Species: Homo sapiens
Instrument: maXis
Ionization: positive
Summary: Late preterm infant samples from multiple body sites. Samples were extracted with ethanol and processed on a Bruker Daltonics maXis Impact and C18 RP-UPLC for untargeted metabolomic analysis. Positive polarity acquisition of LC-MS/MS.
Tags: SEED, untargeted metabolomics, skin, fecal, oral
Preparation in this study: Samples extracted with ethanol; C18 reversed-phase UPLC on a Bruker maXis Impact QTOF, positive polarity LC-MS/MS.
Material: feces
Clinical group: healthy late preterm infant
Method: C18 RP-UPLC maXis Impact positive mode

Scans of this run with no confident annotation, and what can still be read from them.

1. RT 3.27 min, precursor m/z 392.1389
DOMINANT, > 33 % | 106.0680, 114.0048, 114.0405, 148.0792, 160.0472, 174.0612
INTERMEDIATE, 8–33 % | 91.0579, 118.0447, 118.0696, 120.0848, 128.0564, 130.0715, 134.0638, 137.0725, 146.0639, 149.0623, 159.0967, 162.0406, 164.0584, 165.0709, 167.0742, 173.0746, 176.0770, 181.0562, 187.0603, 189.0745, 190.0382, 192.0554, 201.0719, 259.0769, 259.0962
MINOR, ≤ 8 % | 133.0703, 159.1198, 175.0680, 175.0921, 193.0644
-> No annotation.

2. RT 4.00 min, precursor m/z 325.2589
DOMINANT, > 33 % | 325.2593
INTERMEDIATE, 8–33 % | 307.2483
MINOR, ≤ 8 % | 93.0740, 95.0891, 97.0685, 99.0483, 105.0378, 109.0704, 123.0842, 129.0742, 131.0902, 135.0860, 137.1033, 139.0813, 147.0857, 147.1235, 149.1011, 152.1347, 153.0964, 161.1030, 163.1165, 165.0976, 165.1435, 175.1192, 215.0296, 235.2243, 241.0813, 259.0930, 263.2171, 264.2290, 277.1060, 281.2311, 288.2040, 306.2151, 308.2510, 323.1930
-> Precursor loses H2O to 307.2483. Small ions: 147.1235 C5H15N4O+.

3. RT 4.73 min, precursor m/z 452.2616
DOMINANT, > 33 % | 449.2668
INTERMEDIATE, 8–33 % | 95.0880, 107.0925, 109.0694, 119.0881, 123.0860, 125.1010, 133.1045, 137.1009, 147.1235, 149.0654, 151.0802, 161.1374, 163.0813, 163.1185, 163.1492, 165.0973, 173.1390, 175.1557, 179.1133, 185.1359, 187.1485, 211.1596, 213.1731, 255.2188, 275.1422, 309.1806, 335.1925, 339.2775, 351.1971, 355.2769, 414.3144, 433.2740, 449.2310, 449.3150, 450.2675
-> Small ions: 163.1492 C12H19+, 147.1235 C5H15N4O+.
